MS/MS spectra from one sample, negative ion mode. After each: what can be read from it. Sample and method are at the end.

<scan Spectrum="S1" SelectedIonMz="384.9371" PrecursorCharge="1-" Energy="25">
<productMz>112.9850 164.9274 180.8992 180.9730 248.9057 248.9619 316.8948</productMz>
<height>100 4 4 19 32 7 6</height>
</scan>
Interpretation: Likely inorganic or metal-containing ion. Observed at 4.6 min.

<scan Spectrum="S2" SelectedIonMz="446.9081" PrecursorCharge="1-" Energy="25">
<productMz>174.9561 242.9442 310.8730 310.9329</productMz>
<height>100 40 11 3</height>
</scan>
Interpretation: Likely inorganic or metal-containing ion. Observed at 4.7 min.

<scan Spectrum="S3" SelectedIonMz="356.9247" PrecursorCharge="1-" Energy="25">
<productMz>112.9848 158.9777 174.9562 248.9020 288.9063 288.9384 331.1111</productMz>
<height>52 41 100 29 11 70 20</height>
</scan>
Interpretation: Likely inorganic or metal-containing ion. Observed at 4.7 min.

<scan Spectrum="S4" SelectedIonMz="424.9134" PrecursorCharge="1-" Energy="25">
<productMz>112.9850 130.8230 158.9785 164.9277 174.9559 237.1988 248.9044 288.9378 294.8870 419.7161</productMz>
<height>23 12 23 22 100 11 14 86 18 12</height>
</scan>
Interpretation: Likely inorganic or metal-containing ion. Observed at 4.7 min.

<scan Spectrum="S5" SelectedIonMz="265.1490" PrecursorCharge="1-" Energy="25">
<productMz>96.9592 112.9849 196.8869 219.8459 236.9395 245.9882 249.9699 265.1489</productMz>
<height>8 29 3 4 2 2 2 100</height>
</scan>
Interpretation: Ion formula probably C12H25O4S-. Observed at 4.7 min.

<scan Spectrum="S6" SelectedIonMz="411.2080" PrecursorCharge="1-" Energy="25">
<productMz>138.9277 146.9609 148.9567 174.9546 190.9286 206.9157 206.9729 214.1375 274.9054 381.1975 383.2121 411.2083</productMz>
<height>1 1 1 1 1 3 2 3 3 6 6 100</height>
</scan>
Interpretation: Losses from the precursor: CO to 383.2121, CH2O to 381.1975. Observed at 4.6 min.

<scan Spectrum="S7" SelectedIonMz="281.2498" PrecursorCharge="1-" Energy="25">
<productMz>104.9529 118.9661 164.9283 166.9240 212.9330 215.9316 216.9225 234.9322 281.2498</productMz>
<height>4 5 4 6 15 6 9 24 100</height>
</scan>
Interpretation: Ion formula probably C18H33O2-. Observed at 4.6 min.

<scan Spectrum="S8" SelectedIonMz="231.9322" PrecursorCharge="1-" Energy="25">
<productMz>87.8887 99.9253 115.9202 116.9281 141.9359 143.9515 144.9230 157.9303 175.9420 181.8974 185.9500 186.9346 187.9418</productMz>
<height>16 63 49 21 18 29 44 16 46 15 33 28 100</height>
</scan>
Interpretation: Likely inorganic or metal-containing ion. Observed at 4.6 min.

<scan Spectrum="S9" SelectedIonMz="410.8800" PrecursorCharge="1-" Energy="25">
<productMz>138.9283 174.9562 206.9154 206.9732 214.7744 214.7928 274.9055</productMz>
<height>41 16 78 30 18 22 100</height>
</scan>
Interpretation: Likely inorganic or metal-containing ion. Observed at 4.7 min.

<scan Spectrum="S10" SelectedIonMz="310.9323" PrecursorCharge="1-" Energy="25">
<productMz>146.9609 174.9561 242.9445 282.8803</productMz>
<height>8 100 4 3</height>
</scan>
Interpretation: Likely inorganic or metal-containing ion. Observed at 4.6 min.

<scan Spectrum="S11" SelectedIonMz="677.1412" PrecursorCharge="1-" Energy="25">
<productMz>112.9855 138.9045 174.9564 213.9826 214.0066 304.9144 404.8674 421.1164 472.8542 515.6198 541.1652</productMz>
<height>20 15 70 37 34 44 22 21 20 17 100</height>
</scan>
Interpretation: Likely inorganic or metal-containing ion. Observed at 4.6 min.

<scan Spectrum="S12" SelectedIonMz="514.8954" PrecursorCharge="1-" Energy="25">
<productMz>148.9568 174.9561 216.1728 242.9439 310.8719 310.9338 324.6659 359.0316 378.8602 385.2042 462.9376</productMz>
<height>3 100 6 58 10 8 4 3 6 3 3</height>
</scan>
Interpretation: Likely inorganic or metal-containing ion. Observed at 4.6 min.

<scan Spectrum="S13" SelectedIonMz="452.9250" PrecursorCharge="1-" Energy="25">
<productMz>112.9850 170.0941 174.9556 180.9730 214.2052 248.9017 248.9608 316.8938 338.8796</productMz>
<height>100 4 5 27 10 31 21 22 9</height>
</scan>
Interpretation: Likely inorganic or metal-containing ion. Observed at 4.6 min.

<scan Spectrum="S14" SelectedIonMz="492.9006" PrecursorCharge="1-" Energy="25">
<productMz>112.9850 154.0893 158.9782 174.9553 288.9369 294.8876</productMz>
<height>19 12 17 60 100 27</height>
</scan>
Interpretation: Likely inorganic or metal-containing ion. Observed at 4.6 min.

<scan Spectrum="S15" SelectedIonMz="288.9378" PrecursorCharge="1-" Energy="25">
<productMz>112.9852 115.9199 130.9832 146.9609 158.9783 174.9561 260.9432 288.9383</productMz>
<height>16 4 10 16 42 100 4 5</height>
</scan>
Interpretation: Likely inorganic or metal-containing ion. Observed at 4.6 min.

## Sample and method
Organism or sample type: Homo sapiens
Instrument: ABI Sciex 6600 TripleTOF
Study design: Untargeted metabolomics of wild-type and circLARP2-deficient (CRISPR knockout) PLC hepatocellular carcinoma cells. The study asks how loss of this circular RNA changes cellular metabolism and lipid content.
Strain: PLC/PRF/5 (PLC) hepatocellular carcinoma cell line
Genotype: wild type
Material: Cultured cells
Sample: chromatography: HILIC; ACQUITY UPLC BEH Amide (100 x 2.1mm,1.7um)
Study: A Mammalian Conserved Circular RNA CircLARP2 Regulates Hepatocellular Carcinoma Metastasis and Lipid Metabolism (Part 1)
